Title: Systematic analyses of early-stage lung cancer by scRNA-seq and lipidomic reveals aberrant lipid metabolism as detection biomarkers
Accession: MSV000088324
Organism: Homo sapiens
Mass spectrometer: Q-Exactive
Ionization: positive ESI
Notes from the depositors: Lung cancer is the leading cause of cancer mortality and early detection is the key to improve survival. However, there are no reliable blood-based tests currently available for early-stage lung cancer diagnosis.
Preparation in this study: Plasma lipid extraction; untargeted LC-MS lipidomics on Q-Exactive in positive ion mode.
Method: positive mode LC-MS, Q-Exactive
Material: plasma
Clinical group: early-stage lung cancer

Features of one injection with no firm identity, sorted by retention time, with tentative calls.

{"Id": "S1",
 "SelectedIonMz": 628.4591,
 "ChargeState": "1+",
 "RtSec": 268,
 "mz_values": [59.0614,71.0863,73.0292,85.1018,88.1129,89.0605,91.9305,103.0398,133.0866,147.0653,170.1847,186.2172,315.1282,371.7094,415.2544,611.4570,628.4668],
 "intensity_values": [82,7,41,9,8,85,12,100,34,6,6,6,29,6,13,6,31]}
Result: Fragments with one fitting formula: 103.0398 C4H7O3+, 89.0605 C4H9O2+, 88.1129 C5H14N+, 85.1018 C6H13+, 73.0292 C3H5O2+, 71.0863 C5H11+, 59.0614 C2H7N2+. Commonly read as 89.0605 (polyethylene glycol unit), though other structures fit.

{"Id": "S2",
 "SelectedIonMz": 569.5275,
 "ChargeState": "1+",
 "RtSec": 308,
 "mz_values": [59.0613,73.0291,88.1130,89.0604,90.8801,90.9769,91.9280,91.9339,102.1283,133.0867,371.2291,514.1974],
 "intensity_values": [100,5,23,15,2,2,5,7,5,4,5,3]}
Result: Tentative composition C34H69N2O4+. Another ion of the same compound would help confirm this.

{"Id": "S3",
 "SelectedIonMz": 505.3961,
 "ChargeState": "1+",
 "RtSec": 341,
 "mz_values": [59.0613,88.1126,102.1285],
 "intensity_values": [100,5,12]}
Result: Fragments with one fitting formula: 102.1285 C6H16N+, 88.1126 C5H14N+, 59.0613 C2H7N2+.

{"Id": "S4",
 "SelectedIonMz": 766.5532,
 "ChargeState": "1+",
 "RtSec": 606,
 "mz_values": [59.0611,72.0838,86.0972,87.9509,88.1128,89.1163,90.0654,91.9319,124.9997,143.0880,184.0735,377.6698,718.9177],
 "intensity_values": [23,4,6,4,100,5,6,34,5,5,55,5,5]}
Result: Fragments with one fitting formula: 88.1128 C5H14N+, 86.0972 C5H12N+, 59.0611 C2H7N2+.

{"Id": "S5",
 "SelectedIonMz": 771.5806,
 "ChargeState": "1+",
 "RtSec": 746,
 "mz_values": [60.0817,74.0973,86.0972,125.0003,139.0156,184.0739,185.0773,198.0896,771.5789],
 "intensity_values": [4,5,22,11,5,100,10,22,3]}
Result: Fragments with one fitting formula: 86.0972 C5H12N+, 74.0973 C4H12N+.

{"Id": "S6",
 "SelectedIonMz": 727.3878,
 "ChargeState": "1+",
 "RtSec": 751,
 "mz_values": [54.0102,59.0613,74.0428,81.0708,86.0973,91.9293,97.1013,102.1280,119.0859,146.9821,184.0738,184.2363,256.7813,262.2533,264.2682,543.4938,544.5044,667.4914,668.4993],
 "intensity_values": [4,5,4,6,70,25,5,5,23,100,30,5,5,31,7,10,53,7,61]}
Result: Fragments with one fitting formula: 119.0859 C9H11+, 86.0973 C5H12N+, 81.0708 C6H9+.

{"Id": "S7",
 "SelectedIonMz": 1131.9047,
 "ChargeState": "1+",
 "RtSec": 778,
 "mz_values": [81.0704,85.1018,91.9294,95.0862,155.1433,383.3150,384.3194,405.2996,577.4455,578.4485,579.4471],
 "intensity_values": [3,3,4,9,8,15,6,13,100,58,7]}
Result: Tentative composition C66H124NaO12+. Some main peaks are unassigned, so the spectrum may be mixed.

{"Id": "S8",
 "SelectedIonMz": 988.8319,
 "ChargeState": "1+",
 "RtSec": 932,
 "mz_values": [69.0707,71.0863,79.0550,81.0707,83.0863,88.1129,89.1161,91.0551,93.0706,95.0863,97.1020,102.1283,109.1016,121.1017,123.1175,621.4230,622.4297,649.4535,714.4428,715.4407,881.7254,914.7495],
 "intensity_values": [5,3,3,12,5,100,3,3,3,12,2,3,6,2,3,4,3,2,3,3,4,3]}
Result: Fragments with one fitting formula: 109.1016 C8H13+, 95.0863 C7H11+, 88.1129 C5H14N+, 83.0863 C6H11+, 81.0707 C6H9+.

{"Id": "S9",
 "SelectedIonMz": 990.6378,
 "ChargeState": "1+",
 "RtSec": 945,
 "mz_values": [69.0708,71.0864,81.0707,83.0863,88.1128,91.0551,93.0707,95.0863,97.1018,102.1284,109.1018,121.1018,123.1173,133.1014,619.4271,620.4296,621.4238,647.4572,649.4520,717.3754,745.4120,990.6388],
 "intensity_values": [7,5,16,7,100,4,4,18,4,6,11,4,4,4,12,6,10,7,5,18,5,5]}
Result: Fragments with one fitting formula: 109.1018 C8H13+, 102.1284 C6H16N+, 95.0863 C7H11+, 88.1128 C5H14N+, 83.0863 C6H11+, 81.0707 C6H9+, 69.0708 C5H9+.

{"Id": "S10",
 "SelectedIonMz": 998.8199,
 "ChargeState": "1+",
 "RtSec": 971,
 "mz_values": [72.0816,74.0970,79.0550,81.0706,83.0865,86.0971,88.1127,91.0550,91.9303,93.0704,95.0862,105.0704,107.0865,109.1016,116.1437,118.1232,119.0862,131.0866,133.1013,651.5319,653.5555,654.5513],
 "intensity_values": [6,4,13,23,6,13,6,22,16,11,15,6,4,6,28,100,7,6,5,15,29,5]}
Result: Tentative composition C65H108NO6+. Class: Glycerolipids.

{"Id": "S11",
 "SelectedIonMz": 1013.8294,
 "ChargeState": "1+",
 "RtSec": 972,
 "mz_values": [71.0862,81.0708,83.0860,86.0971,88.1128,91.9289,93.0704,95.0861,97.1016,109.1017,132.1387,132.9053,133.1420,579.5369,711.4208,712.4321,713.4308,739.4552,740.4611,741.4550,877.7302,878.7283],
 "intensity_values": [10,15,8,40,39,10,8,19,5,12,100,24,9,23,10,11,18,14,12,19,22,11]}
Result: Tentative composition C65H109N2O6+. Another ion of the same compound would help confirm this.

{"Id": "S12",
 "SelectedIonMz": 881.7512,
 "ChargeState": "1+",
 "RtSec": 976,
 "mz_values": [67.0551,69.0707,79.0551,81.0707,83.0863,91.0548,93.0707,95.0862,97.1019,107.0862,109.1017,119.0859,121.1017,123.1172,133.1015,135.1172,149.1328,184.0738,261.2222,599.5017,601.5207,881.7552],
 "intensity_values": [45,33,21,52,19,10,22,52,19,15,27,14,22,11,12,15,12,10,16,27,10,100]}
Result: Tentative composition C55H102NaO6+. A better scan would help confirm this.
